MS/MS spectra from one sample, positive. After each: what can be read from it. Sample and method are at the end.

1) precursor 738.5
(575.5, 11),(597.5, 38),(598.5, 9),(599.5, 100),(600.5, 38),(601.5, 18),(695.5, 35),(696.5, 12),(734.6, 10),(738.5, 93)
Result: Ion formula probably C41H73NO8P+. Elutes at 9.9 min.

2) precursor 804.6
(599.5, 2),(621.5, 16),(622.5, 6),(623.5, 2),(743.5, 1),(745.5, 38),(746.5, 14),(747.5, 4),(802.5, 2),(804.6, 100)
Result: Tentatively the lipid PC 36:4 (C44H80NO8P, [M+Na]+). Elutes at 7.8 min.

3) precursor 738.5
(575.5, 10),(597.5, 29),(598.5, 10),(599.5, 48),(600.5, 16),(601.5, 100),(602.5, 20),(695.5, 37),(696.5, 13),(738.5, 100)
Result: Likely formula C39H74NO8P ([M+Na]+, ion C39H74NNaO8P+). Elutes at 11.3 min.

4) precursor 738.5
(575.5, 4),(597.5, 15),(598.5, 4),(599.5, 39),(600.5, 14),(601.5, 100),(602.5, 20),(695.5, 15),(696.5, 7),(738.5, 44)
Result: Likely formula C39H74NO8P ([M+Na]+, ion C39H74NNaO8P+). Elutes at 11.4 min.

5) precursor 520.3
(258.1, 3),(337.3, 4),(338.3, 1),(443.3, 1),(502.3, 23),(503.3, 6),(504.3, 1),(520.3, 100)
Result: Tentatively the lipid LPC 18:2 (C26H50NO7P, [M+H]+). Elutes at 6.5 min.

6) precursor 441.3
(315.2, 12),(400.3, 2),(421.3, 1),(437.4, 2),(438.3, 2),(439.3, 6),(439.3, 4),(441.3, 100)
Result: [M+Na]+ of C26H42O4; a weak lead is Diisononyl phthalate, CC(C)CCCCCCOC(=O)c1ccccc1C(=O)OCCCCCCC(C)C or something close to it. Elutes at 10.5 min.

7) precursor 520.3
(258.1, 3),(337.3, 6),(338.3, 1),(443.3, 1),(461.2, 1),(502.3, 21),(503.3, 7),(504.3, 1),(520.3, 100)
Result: Tentatively the lipid LPC 18:2 (C26H50NO7P, [M+H]+). Elutes at 6.4 min.

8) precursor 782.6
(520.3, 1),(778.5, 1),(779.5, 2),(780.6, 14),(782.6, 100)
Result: Ion formula C44H81NO8P+; adduct and structure open. Another ion of the same compound would help confirm this. Elutes at 8.4 min.

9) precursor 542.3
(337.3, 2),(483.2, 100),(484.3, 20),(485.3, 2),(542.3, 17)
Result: Likely formula C26H50NO7P ([M+Na]+, ion C26H50NNaO7P+). Class: Glycerophospholipids. Elutes at 6.5 min.

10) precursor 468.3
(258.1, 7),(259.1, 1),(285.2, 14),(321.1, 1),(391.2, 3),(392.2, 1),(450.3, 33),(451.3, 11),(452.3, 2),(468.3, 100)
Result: Ion formula probably C22H47NO7P+. Elutes at 5.9 min.

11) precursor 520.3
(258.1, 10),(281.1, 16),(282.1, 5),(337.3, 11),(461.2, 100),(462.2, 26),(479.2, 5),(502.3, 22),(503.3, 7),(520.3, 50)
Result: Ion formula probably C26H51NO7P+. Elutes at 6.4 min.

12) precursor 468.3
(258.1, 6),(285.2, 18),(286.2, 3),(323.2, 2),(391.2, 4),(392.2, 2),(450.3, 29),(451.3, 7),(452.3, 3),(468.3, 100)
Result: Ion formula probably C22H47NO7P+. Class: Glycerophospholipids. Elutes at 6.0 min.

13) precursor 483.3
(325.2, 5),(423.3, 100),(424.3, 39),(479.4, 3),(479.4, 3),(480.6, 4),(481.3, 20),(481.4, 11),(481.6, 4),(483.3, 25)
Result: Likely formula C29H48O4 ([M+Na]+, ion C29H48NaO4+). Elutes at 10.3 min.
Chance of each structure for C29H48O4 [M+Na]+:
- CC(=O)OC1CCC2(C)C3CCC4(C)C(C(C)CCCC(C)C)CCC4C3CC(=O)C2(O)C1 (0.16)
- CC(=O)OC1CC2C3CCC(C(C)C=CCC(C)C)C3(C)CCC2C2(C)CCC(O)CC12O (in silico) (0.03)
- not listed (0.81)

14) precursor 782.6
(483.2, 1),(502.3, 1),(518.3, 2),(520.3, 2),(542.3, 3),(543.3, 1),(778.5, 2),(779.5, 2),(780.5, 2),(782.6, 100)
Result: Ion formula probably C44H81NO8P+. Elutes at 6.7 min.

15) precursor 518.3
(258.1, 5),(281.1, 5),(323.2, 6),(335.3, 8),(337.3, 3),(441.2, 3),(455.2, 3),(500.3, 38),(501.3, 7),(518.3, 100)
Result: Ion formula probably C26H49NO7P+. Elutes at 6.0 min.

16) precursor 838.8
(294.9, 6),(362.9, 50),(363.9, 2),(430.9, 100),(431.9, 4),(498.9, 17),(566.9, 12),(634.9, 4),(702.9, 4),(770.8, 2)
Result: Probably not a sample metabolite as such: salt cluster ion, C12H8O20F6Na11+. Elutes at 11.2 min.

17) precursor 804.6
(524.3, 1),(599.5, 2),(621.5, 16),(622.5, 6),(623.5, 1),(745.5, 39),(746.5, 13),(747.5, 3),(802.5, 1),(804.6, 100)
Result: Tentatively the lipid PC 36:4 (C44H80NO8P, [M+Na]+). Elutes at 7.6 min.

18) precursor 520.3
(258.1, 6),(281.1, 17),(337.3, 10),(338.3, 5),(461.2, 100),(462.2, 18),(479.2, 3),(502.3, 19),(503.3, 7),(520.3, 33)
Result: Ion formula probably C26H51NO7P+. Elutes at 6.3 min.

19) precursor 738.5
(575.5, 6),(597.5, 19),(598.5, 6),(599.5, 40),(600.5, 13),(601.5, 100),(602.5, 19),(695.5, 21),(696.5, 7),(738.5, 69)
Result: Likely formula C39H74NO8P ([M+Na]+, ion C39H74NNaO8P+). Class: Glycerophospholipids. Elutes at 11.3 min.

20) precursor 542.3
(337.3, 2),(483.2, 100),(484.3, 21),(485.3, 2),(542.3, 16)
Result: Likely formula C26H50NO7P ([M+Na]+, ion C26H50NNaO7P+). Elutes at 6.4 min.

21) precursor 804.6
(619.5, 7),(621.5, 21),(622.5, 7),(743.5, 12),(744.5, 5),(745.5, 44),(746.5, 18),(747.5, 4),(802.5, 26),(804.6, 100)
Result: Tentatively the lipid PC 36:4 (C44H80NO8P, [M+Na]+). Elutes at 8.5 min.

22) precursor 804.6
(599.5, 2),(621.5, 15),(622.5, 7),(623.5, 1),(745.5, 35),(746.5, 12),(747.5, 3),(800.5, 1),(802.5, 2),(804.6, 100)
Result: Tentatively the lipid PC 36:4 (C44H80NO8P, [M+Na]+). Elutes at 7.7 min.

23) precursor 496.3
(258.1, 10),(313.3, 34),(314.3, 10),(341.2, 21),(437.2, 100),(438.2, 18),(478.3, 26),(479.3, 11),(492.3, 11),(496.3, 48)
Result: Ion formula probably C24H51NO7P+. Elutes at 6.6 min.

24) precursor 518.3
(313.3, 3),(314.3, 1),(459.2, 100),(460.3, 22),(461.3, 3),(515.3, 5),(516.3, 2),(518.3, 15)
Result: Tentatively the lipid LPC 16:0 (C24H50NO7P, [M+Na]+). Elutes at 6.8 min.

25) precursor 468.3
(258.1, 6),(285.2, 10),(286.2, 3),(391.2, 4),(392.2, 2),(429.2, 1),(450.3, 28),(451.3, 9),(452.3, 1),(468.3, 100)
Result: Ion formula probably C22H47NO7P+. Elutes at 5.9 min.

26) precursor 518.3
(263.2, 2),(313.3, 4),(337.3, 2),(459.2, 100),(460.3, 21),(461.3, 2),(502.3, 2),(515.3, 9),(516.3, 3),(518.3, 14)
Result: Tentatively the lipid LPC 16:0 (C24H50NO7P, [M+Na]+). Elutes at 6.8 min.

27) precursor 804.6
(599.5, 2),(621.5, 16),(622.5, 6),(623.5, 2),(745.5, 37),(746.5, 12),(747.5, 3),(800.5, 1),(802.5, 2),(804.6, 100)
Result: Tentatively the lipid PC 36:4 (C44H80NO8P, [M+Na]+). Elutes at 7.5 min.

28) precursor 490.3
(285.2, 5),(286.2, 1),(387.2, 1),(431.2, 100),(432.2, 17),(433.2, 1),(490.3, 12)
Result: Tentatively the lipid LPC 14:0 (C22H46NO7P, [M+Na]+). Elutes at 5.9 min.

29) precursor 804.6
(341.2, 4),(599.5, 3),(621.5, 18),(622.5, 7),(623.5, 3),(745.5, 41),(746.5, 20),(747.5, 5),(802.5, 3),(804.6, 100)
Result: Tentatively the lipid PC 36:4 (C44H80NO8P, [M+Na]+). Elutes at 7.2 min.

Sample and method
Sample origin: Fungus (unidentified, possibly Aspergillus)
Run details: setting: brine lake
